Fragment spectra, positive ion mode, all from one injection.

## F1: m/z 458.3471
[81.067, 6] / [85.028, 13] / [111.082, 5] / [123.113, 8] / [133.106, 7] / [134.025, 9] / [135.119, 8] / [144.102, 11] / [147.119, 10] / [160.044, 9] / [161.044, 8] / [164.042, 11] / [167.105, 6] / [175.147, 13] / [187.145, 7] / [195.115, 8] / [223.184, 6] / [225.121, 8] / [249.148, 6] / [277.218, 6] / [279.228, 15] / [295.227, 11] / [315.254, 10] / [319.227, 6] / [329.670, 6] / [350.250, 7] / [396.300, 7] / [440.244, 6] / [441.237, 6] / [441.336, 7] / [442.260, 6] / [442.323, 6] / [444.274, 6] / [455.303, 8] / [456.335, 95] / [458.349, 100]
Tentative composition C25H48NO6+. This scan alone may not settle the call. Retention 391 s.

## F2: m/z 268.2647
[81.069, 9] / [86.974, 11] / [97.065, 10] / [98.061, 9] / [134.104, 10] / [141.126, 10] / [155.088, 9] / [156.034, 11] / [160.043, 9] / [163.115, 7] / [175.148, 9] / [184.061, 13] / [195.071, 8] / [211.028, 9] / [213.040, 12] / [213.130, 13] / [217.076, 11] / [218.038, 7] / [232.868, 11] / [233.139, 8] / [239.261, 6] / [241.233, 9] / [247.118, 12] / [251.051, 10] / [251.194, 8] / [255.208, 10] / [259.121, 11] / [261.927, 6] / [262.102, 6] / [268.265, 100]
Tentative composition C17H34NO+. This scan alone may not settle the call. Retention 393 s.

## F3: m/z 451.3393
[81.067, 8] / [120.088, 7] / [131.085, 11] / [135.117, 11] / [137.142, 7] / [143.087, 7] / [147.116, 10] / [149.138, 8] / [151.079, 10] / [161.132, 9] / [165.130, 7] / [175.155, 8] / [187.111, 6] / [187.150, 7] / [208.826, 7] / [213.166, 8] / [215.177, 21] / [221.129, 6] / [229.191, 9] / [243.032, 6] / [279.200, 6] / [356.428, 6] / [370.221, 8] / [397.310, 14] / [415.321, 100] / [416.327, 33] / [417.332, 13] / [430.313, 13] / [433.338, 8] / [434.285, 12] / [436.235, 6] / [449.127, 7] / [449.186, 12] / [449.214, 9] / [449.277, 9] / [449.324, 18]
Ion formula C27H47O5+; adduct and structure open. This scan alone may not settle the call. Retention 394 s.
Annotated peaks: m/z 415.321 C27H43O3+ (loss of 2 H2O); m/z 397.310 C27H41O2+ (loss of 3 H2O); m/z 215.177 C16H23+; m/z 187.111 C13H15O+; m/z 161.132 C12H17+; m/z 147.116 C11H15+; m/z 143.087 C11H11+; m/z 135.117 C10H15+; m/z 131.085 C10H11+

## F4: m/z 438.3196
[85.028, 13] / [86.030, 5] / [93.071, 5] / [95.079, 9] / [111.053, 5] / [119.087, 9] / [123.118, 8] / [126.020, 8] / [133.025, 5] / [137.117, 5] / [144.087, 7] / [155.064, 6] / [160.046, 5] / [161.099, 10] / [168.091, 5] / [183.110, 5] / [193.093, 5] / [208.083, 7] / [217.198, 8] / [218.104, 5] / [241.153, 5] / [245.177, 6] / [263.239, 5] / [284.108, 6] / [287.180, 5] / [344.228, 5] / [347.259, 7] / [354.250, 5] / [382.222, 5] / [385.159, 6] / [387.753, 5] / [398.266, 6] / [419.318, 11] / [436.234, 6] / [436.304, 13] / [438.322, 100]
Tentative composition C25H44NO5+. This scan alone may not settle the call. Retention 396 s.

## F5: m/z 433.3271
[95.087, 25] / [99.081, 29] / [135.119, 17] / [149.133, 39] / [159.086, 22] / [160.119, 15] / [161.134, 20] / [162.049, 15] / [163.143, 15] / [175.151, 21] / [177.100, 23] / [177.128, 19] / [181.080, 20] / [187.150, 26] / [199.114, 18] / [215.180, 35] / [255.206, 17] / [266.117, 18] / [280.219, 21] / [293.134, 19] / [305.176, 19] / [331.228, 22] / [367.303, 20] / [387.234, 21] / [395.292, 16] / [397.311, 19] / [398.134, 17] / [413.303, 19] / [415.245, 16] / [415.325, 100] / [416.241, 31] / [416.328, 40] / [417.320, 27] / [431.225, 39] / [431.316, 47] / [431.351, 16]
Ion formula C27H45O4+; adduct and structure open. This scan alone may not settle the call. Retention 397 s.

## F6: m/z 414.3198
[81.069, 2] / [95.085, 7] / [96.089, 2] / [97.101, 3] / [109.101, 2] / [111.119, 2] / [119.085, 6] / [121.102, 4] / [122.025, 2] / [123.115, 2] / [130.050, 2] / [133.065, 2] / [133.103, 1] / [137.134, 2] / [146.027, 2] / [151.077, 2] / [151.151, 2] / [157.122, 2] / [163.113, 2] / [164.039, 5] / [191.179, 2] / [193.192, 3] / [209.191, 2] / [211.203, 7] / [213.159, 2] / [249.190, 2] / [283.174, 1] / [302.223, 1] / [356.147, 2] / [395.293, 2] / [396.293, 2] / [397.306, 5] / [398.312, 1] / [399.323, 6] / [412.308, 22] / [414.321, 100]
Tentative composition C23H44NO5+. This scan alone may not settle the call. Retention 398 s.

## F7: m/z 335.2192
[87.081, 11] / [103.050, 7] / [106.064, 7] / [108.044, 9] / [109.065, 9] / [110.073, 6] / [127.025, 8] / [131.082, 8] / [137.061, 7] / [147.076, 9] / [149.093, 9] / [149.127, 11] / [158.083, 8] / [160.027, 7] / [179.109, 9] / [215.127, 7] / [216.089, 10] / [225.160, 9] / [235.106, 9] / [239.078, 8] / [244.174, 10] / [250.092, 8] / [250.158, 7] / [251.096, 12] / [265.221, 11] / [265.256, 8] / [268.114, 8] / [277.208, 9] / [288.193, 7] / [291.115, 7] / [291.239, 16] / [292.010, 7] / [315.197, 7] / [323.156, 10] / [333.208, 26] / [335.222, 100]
Tentative composition C20H31O4+. This scan alone may not settle the call. Retention 398 s.

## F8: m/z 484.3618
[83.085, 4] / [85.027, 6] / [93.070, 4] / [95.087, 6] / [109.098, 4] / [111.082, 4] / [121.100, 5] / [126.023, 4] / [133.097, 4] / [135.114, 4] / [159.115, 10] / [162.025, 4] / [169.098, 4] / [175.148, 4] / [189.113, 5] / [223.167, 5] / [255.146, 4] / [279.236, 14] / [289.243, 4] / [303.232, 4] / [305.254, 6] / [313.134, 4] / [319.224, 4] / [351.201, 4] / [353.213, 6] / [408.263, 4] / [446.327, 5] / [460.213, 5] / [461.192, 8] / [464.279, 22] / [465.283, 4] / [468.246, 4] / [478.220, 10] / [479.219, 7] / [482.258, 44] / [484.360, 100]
Tentative composition C27H50NO6+. This spectrum alone may not be enough to confirm it. Retention 398 s.

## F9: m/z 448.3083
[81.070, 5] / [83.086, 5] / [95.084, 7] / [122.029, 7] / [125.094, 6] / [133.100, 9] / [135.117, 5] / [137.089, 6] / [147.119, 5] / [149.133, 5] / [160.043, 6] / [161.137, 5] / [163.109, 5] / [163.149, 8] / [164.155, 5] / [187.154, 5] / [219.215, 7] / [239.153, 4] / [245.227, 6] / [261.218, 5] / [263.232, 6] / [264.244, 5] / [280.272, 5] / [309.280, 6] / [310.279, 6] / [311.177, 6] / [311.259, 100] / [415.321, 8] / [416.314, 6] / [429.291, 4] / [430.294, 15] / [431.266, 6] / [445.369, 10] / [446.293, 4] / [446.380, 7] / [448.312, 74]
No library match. Formula: undetermined. By mass alone: 163.149 C12H19+, 149.133 C11H17+, 135.117 C10H15+, 83.086 C6H11+. Retention 401 s.

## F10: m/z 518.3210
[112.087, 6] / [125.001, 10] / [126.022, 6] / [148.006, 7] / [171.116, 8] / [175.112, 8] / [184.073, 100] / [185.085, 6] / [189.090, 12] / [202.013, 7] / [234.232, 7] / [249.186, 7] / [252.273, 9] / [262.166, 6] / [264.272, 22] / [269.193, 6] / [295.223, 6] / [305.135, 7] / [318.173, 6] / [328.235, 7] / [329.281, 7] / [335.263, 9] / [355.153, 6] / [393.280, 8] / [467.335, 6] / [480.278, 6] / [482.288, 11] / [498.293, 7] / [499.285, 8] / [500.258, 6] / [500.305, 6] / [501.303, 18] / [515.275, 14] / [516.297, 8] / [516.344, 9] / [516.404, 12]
Tentatively the lipid LPC 18:3 (C26H48NO7P, [M+H]+). This scan alone may not settle the call. Retention 401 s.
Annotated peaks: m/z 329.281 C23H37O+ (loss of C3H12NO6P); m/z 269.193 C19H25O+; m/z 249.186 C16H25O2+; m/z 189.090 C12H13O2+; m/z 184.073 C5H15NO4P+; m/z 175.112 C12H15O+; m/z 171.116 C13H15+; m/z 125.001 C2H6O4P+

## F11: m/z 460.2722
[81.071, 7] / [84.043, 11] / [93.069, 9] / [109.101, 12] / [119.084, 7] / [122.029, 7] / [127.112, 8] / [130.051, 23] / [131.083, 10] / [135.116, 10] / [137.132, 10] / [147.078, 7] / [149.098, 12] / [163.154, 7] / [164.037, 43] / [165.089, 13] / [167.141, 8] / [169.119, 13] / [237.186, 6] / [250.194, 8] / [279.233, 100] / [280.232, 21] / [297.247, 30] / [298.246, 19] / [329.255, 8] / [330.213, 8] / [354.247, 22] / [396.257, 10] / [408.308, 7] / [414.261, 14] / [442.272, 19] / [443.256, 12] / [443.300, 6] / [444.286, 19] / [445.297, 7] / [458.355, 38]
Tentative composition C23H42NO6S+. This scan alone may not settle the call. Retention 402 s.
Annotated peaks: m/z 396.257 C22H38NO3S+ (loss of CH2O2 + H2O); m/z 354.247 C20H36NO2S+ (loss of C3H6O4); m/z 279.233 C18H31O2+ (loss of C5H11NO4S); m/z 237.186 C15H25O2+; m/z 167.141 C11H19O+; m/z 164.037 C5H10NO3S+; m/z 149.098 C7H17OS+; m/z 137.132 C10H17+; m/z 135.116 C10H15+; m/z 127.112 C8H15O+; m/z 119.084 C9H11+; m/z 109.101 C8H13+; m/z 93.069 C7H9+; m/z 84.043 C4H6NO+; m/z 81.071 C6H9+

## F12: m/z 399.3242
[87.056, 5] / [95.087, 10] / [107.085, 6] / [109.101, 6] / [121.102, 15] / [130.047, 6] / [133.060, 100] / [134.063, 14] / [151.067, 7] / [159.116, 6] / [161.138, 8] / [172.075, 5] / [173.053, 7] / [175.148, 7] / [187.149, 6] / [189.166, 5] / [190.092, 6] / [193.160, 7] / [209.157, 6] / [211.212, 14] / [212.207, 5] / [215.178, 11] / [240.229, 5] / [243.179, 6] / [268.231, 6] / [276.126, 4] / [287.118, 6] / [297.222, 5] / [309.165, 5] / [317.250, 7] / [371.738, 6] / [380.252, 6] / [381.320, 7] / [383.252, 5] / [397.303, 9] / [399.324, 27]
Tentative composition C27H43O2+. This scan alone may not settle the call. Some main peaks are unassigned, so the spectrum may be mixed. Retention 404 s.

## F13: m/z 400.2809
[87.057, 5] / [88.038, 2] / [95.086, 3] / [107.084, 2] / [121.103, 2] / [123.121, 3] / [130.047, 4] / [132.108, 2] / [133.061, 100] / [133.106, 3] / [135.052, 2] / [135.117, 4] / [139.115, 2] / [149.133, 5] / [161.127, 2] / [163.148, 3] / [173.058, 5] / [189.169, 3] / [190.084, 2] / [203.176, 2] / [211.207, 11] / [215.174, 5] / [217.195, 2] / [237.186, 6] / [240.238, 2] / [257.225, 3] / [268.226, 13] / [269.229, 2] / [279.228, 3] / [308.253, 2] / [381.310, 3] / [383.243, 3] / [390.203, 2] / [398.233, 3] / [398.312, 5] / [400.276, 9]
Tentatively CCCCCCCCCCCCCC(=O)NCC(=O)NC(CC(N)=O)C(=O)O or a related isomer (C20H37N3O5, [M+H]+). Likely class: Carboxylic acids and derivatives. Retention 405 s.
Annotated peaks: m/z 400.276 precursor; m/z 268.226 C16H30NO2+ (loss of C4H8N2O3); m/z 237.186 C15H25O2+ (loss of C5H13N3O3); m/z 215.174 C11H23N2O2+ (loss of C9H15NO3); m/z 211.207 C14H27O+ (loss of C6H11N3O4); m/z 149.133 C11H17+; m/z 133.061 C4H9N2O3+
Ranked candidates for C20H37N3O5 [M+H]+: CCCCCCCCCCCCCC(=O)NCC(=O)NC(CC(N)=O)C(=O)O: 0.68; none of these: 0.32

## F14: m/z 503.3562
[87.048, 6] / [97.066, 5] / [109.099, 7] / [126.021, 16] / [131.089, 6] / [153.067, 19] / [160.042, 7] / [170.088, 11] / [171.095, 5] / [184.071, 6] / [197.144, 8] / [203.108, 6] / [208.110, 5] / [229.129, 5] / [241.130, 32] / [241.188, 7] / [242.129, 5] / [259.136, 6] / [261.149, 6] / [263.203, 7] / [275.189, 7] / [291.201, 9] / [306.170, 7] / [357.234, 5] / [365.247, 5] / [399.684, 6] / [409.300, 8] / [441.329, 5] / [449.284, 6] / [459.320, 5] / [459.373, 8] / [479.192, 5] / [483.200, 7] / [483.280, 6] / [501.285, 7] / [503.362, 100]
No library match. Formula: undetermined. By mass alone: 97.066 C6H9O+. Retention 407 s.

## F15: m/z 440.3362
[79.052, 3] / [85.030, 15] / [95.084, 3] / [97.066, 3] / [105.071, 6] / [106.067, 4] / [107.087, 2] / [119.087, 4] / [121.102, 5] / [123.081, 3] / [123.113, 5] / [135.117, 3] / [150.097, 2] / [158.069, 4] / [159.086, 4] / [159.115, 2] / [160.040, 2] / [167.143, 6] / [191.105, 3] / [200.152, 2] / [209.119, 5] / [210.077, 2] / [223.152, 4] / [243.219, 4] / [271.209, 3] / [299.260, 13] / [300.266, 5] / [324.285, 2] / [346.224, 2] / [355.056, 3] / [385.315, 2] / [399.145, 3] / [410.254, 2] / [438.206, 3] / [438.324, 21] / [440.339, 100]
Tentative composition C25H46NO5+. This scan alone may not settle the call. Retention 408 s.

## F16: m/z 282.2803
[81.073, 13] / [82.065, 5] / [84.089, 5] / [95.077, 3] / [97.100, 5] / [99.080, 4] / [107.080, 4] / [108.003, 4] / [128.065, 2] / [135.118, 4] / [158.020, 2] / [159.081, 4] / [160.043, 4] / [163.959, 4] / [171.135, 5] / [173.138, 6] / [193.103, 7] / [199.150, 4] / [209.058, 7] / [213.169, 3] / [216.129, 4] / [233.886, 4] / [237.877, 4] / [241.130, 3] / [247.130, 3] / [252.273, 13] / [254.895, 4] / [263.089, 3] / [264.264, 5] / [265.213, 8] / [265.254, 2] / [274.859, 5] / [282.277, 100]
Ion formula C18H36NO+; adduct and structure open. This scan alone may not settle the call. Retention 413 s.

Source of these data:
Organism: Mus musculus
Acquired on: maXis
Preparation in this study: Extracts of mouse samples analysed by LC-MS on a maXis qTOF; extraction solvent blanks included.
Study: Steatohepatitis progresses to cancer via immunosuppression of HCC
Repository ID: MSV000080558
